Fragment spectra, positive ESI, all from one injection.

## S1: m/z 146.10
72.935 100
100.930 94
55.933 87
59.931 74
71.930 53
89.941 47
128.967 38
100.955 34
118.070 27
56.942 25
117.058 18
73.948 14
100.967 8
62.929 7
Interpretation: Reads as inorganic or metal-containing ion. This scan alone may not settle the call. Observed at 4.6 min.

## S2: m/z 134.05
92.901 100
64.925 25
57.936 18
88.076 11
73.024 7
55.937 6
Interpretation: Reads as inorganic or metal-containing ion. This scan alone may not settle the call. Observed at 4.6 min.

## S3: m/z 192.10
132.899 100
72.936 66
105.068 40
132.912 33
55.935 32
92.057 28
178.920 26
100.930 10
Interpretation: Reads as inorganic or metal-containing ion. Observed at 4.6 min.

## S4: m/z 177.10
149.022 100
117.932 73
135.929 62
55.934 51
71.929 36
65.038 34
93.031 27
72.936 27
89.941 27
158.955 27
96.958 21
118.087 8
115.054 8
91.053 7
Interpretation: Fragments with one fitting formula: 65.038 C5H5+. Observed at 4.6 min.

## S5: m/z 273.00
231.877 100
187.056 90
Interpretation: Reads as inorganic or metal-containing ion. This scan alone may not settle the call. Observed at 4.6 min.

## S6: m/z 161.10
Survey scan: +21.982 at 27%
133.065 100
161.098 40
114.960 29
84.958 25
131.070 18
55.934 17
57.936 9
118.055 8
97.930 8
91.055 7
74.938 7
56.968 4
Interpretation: Reads as inorganic or metal-containing ion. This scan alone may not settle the call. Observed at 4.6 min.

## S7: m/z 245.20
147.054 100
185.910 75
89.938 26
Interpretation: Reads as inorganic or metal-containing ion. This scan alone may not settle the call. Observed at 4.6 min.

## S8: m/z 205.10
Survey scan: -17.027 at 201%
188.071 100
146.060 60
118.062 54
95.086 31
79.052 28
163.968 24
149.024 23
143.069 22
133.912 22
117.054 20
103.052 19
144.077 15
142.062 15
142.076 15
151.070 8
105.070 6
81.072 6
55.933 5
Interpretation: Reads as inorganic or metal-containing ion. This scan alone may not settle the call. Observed at 4.6 min.

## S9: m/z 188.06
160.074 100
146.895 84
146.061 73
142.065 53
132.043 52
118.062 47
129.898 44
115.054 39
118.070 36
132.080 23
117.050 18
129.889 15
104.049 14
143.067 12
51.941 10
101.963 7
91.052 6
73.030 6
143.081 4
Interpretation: Reads as inorganic or metal-containing ion. This scan alone may not settle the call. Observed at 4.6 min.

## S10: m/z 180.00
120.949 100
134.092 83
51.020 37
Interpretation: Reads as inorganic or metal-containing ion. This scan alone may not settle the call. Observed at 4.6 min.

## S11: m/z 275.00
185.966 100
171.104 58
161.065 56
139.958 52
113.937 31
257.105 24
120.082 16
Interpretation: Reads as inorganic or metal-containing ion. This scan alone may not settle the call. Observed at 4.6 min.

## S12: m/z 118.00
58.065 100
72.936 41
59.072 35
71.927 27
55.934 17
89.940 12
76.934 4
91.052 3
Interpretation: Reads as inorganic or metal-containing ion. Observed at 4.6 min.

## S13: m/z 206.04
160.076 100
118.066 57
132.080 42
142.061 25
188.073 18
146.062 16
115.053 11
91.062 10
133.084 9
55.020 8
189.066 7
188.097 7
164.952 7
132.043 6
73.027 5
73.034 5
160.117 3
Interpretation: Reads as inorganic or metal-containing ion. This scan alone may not settle the call. Observed at 4.6 min.

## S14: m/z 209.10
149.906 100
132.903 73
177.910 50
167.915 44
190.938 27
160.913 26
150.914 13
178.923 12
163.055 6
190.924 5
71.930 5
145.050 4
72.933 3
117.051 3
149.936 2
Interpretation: Reads as inorganic or metal-containing ion. Observed at 4.6 min.

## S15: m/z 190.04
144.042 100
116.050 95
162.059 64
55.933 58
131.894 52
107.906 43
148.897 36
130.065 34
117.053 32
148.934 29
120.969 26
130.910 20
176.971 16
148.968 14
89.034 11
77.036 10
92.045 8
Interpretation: Reads as inorganic or metal-containing ion. This scan alone may not settle the call. Observed at 4.6 min.

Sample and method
Source: Mus musculus
Mass spectrometer: ABI Sciex 5600 TripleTOF
Genotype: Ahr knockout (Ahr-/-)
Treatment: none (chow diet)
Material: serum
Run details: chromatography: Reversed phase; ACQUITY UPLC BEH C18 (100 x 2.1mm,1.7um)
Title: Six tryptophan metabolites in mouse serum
